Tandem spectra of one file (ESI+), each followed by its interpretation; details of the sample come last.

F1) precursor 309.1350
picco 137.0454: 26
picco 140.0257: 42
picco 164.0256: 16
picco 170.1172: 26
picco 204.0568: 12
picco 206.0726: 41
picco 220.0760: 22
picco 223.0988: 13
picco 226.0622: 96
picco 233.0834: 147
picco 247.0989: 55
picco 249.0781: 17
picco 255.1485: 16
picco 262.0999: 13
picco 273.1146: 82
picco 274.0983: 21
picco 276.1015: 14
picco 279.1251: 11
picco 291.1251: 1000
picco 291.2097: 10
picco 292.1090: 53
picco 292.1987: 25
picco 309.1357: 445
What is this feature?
Likely formula C16H21ClN2O2 ([M+H]+, ion C16H22ClN2O2+). tR 4.9 min.
Peaks:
m/z 140.0257 C7H7ClN+
m/z 206.0726 C12H13ClN+
m/z 226.0622 C11H13ClNO2+
m/z 233.0834 C13H14ClN2+
m/z 247.0989 C14H16ClN2+
m/z 273.1146 C16H18ClN2+
m/z 291.1251 C16H20ClN2O+
m/z 292.1090 C16H19ClNO2+
m/z 309.1357 precursor

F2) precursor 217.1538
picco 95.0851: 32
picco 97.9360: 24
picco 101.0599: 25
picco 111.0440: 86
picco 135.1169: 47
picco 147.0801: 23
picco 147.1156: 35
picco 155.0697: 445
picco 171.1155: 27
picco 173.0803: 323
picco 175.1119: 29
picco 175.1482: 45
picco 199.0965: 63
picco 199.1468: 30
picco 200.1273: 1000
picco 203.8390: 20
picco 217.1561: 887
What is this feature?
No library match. No confident formula. Precursor loses NH3 to 200.1273. tR 5.6 min.

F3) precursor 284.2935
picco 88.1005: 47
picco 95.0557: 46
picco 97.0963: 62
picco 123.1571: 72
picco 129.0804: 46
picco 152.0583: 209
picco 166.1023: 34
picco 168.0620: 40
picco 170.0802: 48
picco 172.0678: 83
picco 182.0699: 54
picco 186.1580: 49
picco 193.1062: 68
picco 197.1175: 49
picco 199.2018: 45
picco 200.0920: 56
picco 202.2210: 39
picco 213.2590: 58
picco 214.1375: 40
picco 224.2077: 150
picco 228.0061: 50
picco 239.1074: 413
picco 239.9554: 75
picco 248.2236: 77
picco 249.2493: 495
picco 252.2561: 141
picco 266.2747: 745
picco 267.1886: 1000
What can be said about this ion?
Tentative composition C18H38NO+. tR 4.6 min.

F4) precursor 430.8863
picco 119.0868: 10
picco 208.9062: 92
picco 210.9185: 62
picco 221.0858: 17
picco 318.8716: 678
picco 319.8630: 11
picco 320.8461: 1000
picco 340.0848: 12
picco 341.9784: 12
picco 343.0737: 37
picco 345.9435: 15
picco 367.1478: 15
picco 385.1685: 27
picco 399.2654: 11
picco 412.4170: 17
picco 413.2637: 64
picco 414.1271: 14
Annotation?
Reads as inorganic or metal-containing ion. A better scan would help confirm this. tR 5.0 min.

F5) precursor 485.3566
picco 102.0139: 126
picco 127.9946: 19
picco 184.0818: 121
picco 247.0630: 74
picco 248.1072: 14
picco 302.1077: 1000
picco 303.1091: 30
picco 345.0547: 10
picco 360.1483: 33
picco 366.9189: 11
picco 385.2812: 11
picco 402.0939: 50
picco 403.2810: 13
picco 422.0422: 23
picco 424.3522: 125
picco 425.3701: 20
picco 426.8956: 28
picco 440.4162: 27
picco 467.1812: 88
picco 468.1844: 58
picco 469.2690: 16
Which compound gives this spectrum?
Tentative composition C26H49N2O6+. A better scan would help confirm this. Much of the strong signal is not assigned to this ion. tR 5.1 min.

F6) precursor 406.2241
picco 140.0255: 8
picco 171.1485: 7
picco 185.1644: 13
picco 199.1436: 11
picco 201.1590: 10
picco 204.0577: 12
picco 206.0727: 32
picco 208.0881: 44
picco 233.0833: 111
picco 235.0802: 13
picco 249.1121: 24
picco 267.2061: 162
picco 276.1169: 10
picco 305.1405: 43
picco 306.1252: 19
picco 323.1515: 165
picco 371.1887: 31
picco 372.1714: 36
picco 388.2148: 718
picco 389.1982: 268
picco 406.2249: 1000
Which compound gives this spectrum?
Likely formula C22H32ClN3O2 ([M+H]+, ion C22H33ClN3O2+). tR 5.3 min.
Peaks:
m/z 206.0727 C12H13ClN+
m/z 208.0881 C12H15ClN+
m/z 233.0833 C13H14ClN2+
m/z 267.2061 C15H27N2O2+
m/z 305.1405 C17H22ClN2O+
m/z 323.1515 C17H24ClN2O2+
m/z 371.1887 C22H28ClN2O+
m/z 388.2148 C22H31ClN3O+
m/z 389.1982 C22H30ClN2O2+
m/z 406.2249 precursor

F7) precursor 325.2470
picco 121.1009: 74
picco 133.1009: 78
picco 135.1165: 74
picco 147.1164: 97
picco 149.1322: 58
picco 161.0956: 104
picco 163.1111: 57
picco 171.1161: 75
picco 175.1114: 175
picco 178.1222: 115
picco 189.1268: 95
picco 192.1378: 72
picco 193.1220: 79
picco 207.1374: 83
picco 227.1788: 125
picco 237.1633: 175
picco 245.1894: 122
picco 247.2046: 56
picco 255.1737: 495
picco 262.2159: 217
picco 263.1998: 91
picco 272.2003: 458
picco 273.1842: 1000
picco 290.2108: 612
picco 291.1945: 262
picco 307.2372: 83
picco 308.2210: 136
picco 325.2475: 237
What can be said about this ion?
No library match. Ranked ion formulas (unconfirmed): C18H33N2O3+ (score 0.85, explains 66%). The first would be C18H32N2O3 as [M+H]+. Assuming C18H33N2O3+: main product ions: 308.2210 C18H30NO3+, 307.2372 C18H31N2O2+, 290.2108 C18H28NO2+, 272.2003 C18H26NO+, 263.1998 C17H27O2+, 262.2159 C17H28NO+, 247.2046 C17H27O+, 245.1894 C17H25O+, 227.1788 C17H23+, 207.1374 C13H19O2+, 193.1220 C12H17O2+, 192.1378 C12H18NO+, 178.1222 C11H16NO+, 175.1114 C12H15O+, 171.1161 C13H15+, 163.1111 C11H15O+, 161.0956 C11H13O+, 149.1322 C11H17+, 147.1164 C11H15+, 135.1165 C10H15+, 133.1009 C10H13+, 121.1009 C9H13+. Precursor loses NH3 to 308.2210, H2O + NH3 to 290.2108. tR 4.9 min.

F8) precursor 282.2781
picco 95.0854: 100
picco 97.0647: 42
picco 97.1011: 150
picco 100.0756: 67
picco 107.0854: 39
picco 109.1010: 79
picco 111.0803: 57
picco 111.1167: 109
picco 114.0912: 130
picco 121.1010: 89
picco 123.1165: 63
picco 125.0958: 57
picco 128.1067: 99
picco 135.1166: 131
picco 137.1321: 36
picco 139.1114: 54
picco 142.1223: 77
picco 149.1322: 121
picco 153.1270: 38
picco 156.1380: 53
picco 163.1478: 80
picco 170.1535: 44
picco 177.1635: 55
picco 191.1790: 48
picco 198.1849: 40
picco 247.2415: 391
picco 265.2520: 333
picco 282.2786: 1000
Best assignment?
Tentatively the lipid FA 18:1 amide (C18H35NO, [M+H]+). tR 5.6 min.
Peaks:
m/z 95.0854 C7H11+
m/z 97.0647 C6H9O+
m/z 97.1011 C7H13+
m/z 100.0756 C5H10NO+
m/z 107.0854 C8H11+
m/z 109.1010 C8H13+
m/z 111.0803 C7H11O+
m/z 111.1167 C8H15+
m/z 114.0912 C6H12NO+
m/z 121.1010 C9H13+
m/z 123.1165 C9H15+
m/z 125.0958 C8H13O+
m/z 128.1067 C7H14NO+
m/z 135.1166 C10H15+
m/z 137.1321 C10H17+
m/z 139.1114 C9H15O+
m/z 142.1223 C8H16NO+
m/z 149.1322 C11H17+
m/z 153.1270 C10H17O+
m/z 156.1380 C9H18NO+
m/z 170.1535 C10H20NO+
m/z 198.1849 C12H24NO+
m/z 247.2415 C18H31+
m/z 265.2520 C18H33O+
m/z 282.2786 precursor

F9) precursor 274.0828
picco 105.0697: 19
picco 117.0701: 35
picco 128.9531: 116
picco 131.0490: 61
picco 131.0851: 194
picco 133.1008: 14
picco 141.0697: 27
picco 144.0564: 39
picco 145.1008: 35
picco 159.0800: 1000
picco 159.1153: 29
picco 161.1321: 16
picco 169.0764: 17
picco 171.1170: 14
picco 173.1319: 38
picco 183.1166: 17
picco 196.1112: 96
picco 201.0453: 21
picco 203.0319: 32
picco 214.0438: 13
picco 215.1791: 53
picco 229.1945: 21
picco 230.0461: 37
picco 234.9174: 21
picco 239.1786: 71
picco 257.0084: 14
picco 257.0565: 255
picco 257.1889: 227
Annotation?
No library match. Ranked ion formulas (unconfirmed): C11H17NO5P+ (score 0.77, explains 51%); C12H17ClNO4+ (score 0.09, explains 51%); C16H13NNaO2+ (score 0.08, explains 51%). Assuming C11H17NO5P+: peaks explained: 257.0565 C11H14O5P+, 131.0851 C10H11+, 131.0490 C9H7O+. Precursor loses NH3 to 257.0565. tR 5.5 min.

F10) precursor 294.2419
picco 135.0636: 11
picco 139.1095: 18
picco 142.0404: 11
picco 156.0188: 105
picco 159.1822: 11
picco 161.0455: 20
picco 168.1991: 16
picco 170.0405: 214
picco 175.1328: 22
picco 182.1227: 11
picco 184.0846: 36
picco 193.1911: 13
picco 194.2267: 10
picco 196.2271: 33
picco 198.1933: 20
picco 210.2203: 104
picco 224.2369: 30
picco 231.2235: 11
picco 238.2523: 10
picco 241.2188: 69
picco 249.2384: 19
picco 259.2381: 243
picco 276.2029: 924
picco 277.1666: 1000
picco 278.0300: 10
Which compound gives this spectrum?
The ion is C18H32NO2+. A better scan would help confirm this. Much of the strong signal is not assigned to this ion. tR 5.4 min.

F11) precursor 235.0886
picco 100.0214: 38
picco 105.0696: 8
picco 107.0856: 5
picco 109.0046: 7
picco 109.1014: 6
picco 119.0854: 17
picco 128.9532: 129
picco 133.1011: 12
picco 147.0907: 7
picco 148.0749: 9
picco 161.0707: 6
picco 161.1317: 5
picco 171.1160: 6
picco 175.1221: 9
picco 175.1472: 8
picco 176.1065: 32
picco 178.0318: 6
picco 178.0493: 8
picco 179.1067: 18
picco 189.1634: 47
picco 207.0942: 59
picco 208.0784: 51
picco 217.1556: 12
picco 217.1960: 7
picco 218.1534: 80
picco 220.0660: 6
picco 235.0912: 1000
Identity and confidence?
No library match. No confident formula. Precursor loses HCN to 208.0784, CO to 207.0942. Low-mass fragments fit 147.0907 C9H11N2+, 133.1011 C10H13+, 119.0854 C9H11+, 105.0696 C8H9+. tR 4.8 min.

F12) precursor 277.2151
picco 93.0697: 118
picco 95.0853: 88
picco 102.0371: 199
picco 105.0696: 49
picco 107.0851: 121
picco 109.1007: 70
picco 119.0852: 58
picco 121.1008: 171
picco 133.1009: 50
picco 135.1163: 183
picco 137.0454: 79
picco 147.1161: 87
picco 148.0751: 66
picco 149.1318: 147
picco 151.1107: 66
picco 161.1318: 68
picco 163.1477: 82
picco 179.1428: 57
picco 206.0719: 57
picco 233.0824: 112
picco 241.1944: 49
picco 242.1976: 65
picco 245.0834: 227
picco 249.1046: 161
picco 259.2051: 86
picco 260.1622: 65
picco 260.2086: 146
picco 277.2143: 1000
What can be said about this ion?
The ion is C18H29O2+. tR 5.0 min.
Peaks:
m/z 93.0697 C7H9+
m/z 95.0853 C7H11+
m/z 105.0696 C8H9+
m/z 107.0851 C8H11+
m/z 109.1007 C8H13+
m/z 119.0852 C9H11+
m/z 121.1008 C9H13+
m/z 133.1009 C10H13+
m/z 135.1163 C10H15+
m/z 147.1161 C11H15+
m/z 149.1318 C11H17+
m/z 151.1107 C10H15O+
m/z 161.1318 C12H17+
m/z 163.1477 C12H19+
m/z 179.1428 C12H19O+
m/z 241.1944 C18H25+
m/z 259.2051 C18H27O+
m/z 277.2143 precursor

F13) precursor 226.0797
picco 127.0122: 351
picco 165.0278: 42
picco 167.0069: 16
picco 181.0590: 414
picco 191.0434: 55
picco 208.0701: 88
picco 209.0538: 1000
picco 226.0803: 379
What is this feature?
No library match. No confident formula. Precursor loses NH3 to 209.0538, CH3NO to 181.0590. tR 5.5 min.

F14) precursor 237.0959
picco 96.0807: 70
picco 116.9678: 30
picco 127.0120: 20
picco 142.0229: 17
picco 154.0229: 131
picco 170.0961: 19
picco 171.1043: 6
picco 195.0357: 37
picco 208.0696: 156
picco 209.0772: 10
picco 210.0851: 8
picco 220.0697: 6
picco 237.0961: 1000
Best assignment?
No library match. No confident formula. tR 5.4 min.

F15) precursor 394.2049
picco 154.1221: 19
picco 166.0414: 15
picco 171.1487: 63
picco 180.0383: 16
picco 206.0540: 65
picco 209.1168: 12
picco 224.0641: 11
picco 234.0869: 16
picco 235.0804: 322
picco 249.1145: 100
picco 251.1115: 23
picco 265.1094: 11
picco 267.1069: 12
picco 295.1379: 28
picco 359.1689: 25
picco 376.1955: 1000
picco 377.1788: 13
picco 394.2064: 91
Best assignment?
Tentative composition C21H31ClN3O2+. What was isolated is the M+2 isotope of that ion. tR 4.6 min.

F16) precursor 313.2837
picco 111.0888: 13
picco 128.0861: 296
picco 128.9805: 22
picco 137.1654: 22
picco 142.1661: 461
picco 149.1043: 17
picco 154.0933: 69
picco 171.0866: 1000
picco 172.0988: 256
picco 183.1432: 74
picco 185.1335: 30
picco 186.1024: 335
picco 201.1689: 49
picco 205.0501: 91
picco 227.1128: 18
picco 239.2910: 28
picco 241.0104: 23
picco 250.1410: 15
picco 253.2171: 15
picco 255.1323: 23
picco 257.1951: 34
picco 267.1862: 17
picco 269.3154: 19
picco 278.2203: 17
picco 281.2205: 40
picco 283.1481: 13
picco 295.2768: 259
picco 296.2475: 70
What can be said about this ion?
Tentative composition C18H37N2O2+. Much of the strong signal is not assigned to this ion. tR 5.6 min.

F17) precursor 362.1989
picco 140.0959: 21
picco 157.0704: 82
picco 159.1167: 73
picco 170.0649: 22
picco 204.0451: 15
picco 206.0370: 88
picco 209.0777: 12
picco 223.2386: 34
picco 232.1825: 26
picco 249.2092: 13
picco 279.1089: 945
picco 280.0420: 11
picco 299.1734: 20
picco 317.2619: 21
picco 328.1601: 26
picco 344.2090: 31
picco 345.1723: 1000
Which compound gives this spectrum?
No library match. No confident formula. Precursor loses NH3 to 345.1723. Low-mass fragments fit 159.1167 C12H15+. tR 5.4 min.

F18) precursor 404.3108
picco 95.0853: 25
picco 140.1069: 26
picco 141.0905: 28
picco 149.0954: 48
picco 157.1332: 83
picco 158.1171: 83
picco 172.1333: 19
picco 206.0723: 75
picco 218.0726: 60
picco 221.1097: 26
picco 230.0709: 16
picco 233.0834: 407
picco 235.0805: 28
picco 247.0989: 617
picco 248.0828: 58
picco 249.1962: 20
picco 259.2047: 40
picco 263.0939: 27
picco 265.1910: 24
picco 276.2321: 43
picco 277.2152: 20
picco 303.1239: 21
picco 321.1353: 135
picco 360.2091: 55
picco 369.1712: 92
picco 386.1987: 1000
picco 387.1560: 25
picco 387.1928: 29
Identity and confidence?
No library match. No confident formula. Low-mass fragments fit 158.1171 C8H16NO2+, 157.1332 C8H17N2O+. tR 5.4 min.

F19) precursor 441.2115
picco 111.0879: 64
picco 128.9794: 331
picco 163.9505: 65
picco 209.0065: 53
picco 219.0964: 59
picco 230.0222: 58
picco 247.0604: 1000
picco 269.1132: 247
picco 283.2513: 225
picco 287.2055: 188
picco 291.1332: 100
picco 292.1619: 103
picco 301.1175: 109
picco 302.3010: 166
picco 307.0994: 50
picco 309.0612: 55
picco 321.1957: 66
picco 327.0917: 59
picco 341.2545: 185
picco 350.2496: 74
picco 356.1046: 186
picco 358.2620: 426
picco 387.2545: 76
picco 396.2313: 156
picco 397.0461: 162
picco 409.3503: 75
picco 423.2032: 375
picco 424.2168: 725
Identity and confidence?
Tentative composition C23H29N4O5+. tR 4.8 min.

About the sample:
Organism: Mus musculus
MS platform: LTQ Orbitrap Velos
This injection: strain: C57BL/6J; material: brain cortex; treatment: mock (PBS); method: LC-MS/MS lipidomics, positive mode, C18 150 mm; extract: MPLEx chloroform/methanol, lipid phase; time: 4 days
Title: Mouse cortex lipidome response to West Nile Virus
Tags: omics, lipidomics, WNV
